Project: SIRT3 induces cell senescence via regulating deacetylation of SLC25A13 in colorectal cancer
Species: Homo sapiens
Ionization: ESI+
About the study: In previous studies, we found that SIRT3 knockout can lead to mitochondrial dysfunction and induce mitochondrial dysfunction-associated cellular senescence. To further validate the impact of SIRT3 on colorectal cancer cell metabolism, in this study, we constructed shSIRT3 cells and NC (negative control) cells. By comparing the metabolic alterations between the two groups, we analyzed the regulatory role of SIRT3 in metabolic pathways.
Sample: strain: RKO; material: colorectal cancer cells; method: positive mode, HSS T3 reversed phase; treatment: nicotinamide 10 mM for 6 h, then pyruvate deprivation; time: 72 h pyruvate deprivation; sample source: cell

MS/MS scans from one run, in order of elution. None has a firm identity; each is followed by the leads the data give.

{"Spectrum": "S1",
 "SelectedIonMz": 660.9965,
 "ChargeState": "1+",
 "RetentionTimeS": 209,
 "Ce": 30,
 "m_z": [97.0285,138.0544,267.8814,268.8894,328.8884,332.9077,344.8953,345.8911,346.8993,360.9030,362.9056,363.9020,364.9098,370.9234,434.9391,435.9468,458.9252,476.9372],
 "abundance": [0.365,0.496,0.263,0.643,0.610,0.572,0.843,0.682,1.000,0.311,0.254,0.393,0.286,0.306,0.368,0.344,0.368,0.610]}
Reads as inorganic or metal-containing ion. Confidence 0.80.

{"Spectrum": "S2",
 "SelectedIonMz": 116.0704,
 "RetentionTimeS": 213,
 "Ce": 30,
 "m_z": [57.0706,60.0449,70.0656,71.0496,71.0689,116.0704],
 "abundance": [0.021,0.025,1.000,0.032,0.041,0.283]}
[M+H]+ of C5H9NO2, probably Proline, O=C(O)C1CCCN1. Confidence 0.90.
Candidates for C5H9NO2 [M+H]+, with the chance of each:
- Proline, O=C(O)C1CCCN1 0.90
- other 0.10
Peaks:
- 116.0704 C5H10NO2+ precursor
- 70.0656 C4H8N+ pyrrolinium (proline/pyrrolidine immonium)

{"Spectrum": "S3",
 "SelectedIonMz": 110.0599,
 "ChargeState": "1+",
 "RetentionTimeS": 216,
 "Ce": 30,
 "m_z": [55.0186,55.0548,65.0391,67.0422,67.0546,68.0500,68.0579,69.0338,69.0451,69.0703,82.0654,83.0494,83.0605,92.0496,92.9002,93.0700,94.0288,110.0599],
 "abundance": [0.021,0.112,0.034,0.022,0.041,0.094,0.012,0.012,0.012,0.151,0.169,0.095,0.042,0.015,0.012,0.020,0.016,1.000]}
C6H8NO+; most likely C6H7NO as [M+H]+. No structure assigned. Confidence 0.72.
Peaks:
- 110.0599 C6H8NO+ precursor
- 94.0288 C5H4NO+ loss of CH4
- 92.0496 C6H6N+ loss of H2O
- 83.0494 C5H7O+ loss of HCN
- 82.0654 C5H8N+ loss of CO
- 69.0338 C4H5O+ loss of C2H3N
- 68.0500 C4H6N+ loss of C2H2O
- 67.0546 C5H7+ loss of HNCO
- 65.0391 C5H5+ loss of CH3NO
- 55.0548 C4H7+ loss of C2HNO
- 55.0186 C3H3O+ loss of C3H5N

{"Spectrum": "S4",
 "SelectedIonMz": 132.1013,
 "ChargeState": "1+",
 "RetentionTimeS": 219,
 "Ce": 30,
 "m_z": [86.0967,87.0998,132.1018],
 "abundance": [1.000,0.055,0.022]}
[M+H]+ of C6H13NO2; a weak lead is Leucine, CC(C)CC(N)C(=O)O or something close to it. Confidence 0.56.
Candidates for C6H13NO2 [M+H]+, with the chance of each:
- Leucine, CC(C)CC(N)C(=O)O 0.56
- Isoleucine, CCC(C)C(N)C(=O)O 0.08
- other 0.36
Peaks:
- 132.1018 C6H14NO2+ precursor
- 86.0967 C5H12N+ loss of CH2O2

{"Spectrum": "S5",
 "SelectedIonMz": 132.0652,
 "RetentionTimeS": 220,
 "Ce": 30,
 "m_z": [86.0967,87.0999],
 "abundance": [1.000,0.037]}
Ion formula probably C5H10NO3+. Much of the strong signal is not assigned to this ion. The spectrum may be mixed.

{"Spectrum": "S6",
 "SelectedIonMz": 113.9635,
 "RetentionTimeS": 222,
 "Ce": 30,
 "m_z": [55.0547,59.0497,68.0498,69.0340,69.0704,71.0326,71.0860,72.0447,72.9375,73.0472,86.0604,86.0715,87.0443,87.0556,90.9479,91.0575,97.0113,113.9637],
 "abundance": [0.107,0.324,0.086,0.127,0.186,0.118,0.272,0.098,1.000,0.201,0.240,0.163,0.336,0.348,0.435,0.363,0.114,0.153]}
No formula scored well. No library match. The spectrum may be mixed.

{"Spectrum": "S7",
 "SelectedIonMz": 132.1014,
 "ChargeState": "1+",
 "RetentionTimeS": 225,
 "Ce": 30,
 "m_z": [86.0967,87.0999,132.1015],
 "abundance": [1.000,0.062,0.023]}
[M+H]+ of C6H13NO2; a weak lead is Leucine, CC(C)CC(N)C(=O)O or something close to it. Confidence 0.56.
Candidates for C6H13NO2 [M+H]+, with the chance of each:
- Leucine, CC(C)CC(N)C(=O)O 0.56
- Isoleucine, CCC(C)C(N)C(=O)O 0.08
- other 0.36
Peaks:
- 132.1015 C6H14NO2+ precursor
- 86.0967 C5H12N+ loss of CH2O2

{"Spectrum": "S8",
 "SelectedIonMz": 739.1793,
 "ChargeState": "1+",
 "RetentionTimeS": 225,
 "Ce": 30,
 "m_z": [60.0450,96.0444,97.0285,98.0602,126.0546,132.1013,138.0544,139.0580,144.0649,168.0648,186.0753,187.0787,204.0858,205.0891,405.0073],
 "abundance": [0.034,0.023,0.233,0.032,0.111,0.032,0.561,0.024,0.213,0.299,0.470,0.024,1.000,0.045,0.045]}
Small ions: 144.0649 C6H10NO3+, 138.0544 C7H8NO2+, 126.0546 C6H8NO2+, 97.0285 C5H5O2+. No formula scored well. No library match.
